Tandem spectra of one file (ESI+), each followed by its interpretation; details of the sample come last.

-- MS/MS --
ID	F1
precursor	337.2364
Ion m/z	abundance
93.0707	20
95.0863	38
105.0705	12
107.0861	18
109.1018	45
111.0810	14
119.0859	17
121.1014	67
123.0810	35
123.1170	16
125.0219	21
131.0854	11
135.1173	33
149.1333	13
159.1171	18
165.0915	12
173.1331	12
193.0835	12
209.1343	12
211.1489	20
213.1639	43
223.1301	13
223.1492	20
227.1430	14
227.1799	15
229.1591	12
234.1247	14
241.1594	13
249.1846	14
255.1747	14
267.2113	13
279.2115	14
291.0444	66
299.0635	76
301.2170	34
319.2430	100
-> Losses from the precursor: 2 H2O to 301.2170. By mass alone: 173.1331 C13H17+, 159.1171 C12H15+, 149.1333 C11H17+, 135.1173 C10H15+, 131.0854 C10H11+, 123.1170 C9H15+, 123.0810 C8H11O+, 121.1014 C9H13+, 119.0859 C9H11+, 111.0810 C7H11O+, 109.1018 C8H13+, 107.0861 C8H11+, 105.0705 C8H9+, 95.0863 C7H11+, 93.0707 C7H9+. Eluted at 1013 s.

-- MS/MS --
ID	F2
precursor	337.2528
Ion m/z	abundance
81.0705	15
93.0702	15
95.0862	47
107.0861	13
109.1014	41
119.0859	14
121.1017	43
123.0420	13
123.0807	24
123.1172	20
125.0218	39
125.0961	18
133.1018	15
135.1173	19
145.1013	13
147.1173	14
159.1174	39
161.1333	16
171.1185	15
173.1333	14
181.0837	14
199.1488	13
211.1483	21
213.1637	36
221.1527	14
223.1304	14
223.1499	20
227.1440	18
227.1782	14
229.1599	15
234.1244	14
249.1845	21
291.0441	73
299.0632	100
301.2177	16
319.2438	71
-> Ion formula probably C24H33O+. This scan alone may not settle the call. Eluted at 1015 s.
Peak assignments: m/z 81.0705 C6H9+; m/z 93.0702 C7H9+; m/z 95.0862 C7H11+; m/z 107.0861 C8H11+; m/z 109.1014 C8H13+; m/z 119.0859 C9H11+; m/z 121.1017 C9H13+; m/z 123.0807 C8H11O+; m/z 123.1172 C9H15+; m/z 125.0961 C8H13O+; m/z 133.1018 C10H13+; m/z 135.1173 C10H15+; m/z 145.1013 C11H13+; m/z 147.1173 C11H15+; m/z 159.1174 C12H15+; m/z 161.1333 C12H17+; m/z 171.1185 C13H15+; m/z 173.1333 C13H17+; m/z 199.1488 C15H19+; m/z 211.1483 C16H19+; m/z 213.1637 C16H21+; m/z 223.1499 C17H19+; m/z 227.1440 C16H19O+; m/z 229.1599 C16H21O+; m/z 319.2438 C24H31+ loss of H2O

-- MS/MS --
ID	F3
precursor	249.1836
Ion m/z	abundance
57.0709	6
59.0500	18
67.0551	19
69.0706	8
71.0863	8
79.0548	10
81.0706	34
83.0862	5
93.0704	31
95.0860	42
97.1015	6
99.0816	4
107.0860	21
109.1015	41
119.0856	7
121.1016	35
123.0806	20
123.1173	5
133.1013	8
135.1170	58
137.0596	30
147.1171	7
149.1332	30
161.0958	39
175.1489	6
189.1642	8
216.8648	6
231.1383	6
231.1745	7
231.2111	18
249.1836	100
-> Ion C14H26NaO2+, likely [M+Na]+ of C14H26O2; structure open. This ion alone may not settle the call. Eluted at 1015 s.
Peak assignments: m/z 57.0709 C4H9+; m/z 59.0500 C3H7O+; m/z 67.0551 C5H7+; m/z 69.0706 C5H9+; m/z 71.0863 C5H11+; m/z 79.0548 C6H7+; m/z 81.0706 C6H9+; m/z 83.0862 C6H11+; m/z 93.0704 C7H9+; m/z 95.0860 C7H11+; m/z 97.1015 C7H13+; m/z 99.0816 C6H11O+; m/z 107.0860 C8H11+; m/z 109.1015 C8H13+; m/z 119.0856 C9H11+; m/z 121.1016 C9H13+; m/z 123.0806 C8H11O+; m/z 123.1173 C9H15+; m/z 133.1013 C10H13+; m/z 135.1170 C10H15+; m/z 147.1171 C11H15+; m/z 149.1332 C11H17+; m/z 175.1489 C13H19+ loss of CH7NaO2; m/z 189.1642 C14H21+ loss of H5NaO2; m/z 249.1836 C14H26NaO2+ precursor

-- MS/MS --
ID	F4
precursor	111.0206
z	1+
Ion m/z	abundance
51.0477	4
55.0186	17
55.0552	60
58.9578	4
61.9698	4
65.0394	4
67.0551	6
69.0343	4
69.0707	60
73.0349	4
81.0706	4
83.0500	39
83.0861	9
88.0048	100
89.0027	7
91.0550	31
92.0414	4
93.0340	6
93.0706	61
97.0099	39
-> By mass alone: 55.0186 C3H3O+. Eluted at 1016 s.

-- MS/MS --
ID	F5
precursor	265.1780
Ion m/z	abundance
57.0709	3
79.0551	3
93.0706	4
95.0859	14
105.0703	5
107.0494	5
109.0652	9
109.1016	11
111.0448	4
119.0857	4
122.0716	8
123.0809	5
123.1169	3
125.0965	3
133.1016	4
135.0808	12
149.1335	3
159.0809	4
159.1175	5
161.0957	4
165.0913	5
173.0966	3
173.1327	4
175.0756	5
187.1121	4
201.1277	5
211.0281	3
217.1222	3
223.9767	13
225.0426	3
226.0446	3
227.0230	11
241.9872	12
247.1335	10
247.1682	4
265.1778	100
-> Ion formula probably C14H26NaO3+. This ion alone may not settle the call. Eluted at 1016 s.
Peak assignments: m/z 57.0709 C4H9+; m/z 79.0551 C6H7+; m/z 93.0706 C7H9+; m/z 95.0859 C7H11+; m/z 105.0703 C8H9+; m/z 107.0494 C7H7O+; m/z 109.0652 C7H9O+; m/z 109.1016 C8H13+; m/z 111.0448 C6H7O2+; m/z 119.0857 C9H11+; m/z 123.0809 C8H11O+; m/z 123.1169 C9H15+; m/z 125.0965 C8H13O+; m/z 133.1016 C10H13+; m/z 135.0808 C9H11O+; m/z 149.1335 C11H17+; m/z 159.1175 C12H15+; m/z 173.1327 C13H17+ loss of CH9NaO3; m/z 247.1682 C14H24NaO2+ loss of H2O; m/z 265.1778 C14H26NaO3+ precursor

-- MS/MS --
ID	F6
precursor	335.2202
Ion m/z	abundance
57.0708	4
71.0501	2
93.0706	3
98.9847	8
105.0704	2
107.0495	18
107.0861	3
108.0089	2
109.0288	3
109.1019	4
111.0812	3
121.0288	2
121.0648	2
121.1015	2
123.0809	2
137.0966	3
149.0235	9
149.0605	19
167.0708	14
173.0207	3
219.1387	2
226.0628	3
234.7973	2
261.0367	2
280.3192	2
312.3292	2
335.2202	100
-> Ion formula probably C18H32NaO4+. This scan alone may not settle the call. Eluted at 1019 s.
Peak assignments: m/z 57.0708 C4H9+; m/z 71.0501 C4H7O+; m/z 93.0706 C7H9+; m/z 105.0704 C8H9+; m/z 107.0495 C7H7O+; m/z 107.0861 C8H11+; m/z 109.0288 C6H5O2+; m/z 109.1019 C8H13+; m/z 111.0812 C7H11O+; m/z 121.0288 C7H5O2+; m/z 121.0648 C8H9O+; m/z 121.1015 C9H13+; m/z 123.0809 C8H11O+; m/z 137.0966 C9H13O+; m/z 149.0605 C9H9O2+; m/z 167.0708 C9H11O3+; m/z 335.2202 C18H32NaO4+ precursor

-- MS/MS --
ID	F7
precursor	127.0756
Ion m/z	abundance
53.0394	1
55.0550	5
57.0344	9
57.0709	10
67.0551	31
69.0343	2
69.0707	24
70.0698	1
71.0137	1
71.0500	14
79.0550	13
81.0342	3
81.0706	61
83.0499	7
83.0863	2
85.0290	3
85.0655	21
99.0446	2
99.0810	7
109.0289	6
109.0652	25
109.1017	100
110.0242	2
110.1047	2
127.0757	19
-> Ion C7H11O2+, likely [M+H]+ of C7H10O2; structure open. Eluted at 1019 s.
Peak assignments: m/z 55.0550 C4H7+ loss of C3H4O2; m/z 57.0344 C3H5O+ loss of C4H6O; m/z 57.0709 C4H9+ loss of C3H2O2; m/z 67.0551 C5H7+ loss of C2H4O2; m/z 69.0707 C5H9+ loss of C2H2O2; m/z 71.0500 C4H7O+ loss of C3H4O; m/z 79.0550 C6H7+ loss of CH4O2; m/z 81.0706 C6H9+ loss of CH2O2; m/z 83.0499 C5H7O+ loss of C2H4O; m/z 85.0655 C5H9O+ loss of C2H2O; m/z 99.0810 C6H11O+ loss of CO; m/z 109.0652 C7H9O+ loss of H2O; m/z 127.0757 C7H11O2+ precursor

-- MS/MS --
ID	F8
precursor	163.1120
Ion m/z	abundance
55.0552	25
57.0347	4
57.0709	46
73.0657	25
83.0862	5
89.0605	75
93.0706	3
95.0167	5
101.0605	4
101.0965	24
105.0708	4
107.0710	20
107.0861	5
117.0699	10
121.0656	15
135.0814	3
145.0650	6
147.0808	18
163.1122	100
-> Composition C11H15O+; not identified further. Eluted at 1020 s.
Peak assignments: m/z 55.0552 C4H7+; m/z 57.0347 C3H5O+; m/z 57.0709 C4H9+; m/z 73.0657 C4H9O+ loss of C7H6; m/z 83.0862 C6H11+ loss of C5H4O; m/z 105.0708 C8H9+ loss of C3H6O; m/z 107.0861 C8H11+ loss of C3H4O; m/z 117.0699 C9H9+ loss of C2H6O; m/z 121.0656 C8H9O+ loss of C3H6; m/z 135.0814 C9H11O+ loss of C2H4; m/z 147.0808 C10H11O+ loss of CH4; m/z 163.1122 C11H15O+ precursor

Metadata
Source given for the study: C57BL/6
Mass spectrometer: Q-Exactive
Preparation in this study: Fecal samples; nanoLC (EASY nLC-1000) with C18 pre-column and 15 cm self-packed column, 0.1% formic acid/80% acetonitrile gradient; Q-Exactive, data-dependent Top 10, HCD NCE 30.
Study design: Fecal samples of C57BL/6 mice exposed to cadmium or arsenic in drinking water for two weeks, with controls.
Method: nanoLC Q-Exactive positive DDA
Title: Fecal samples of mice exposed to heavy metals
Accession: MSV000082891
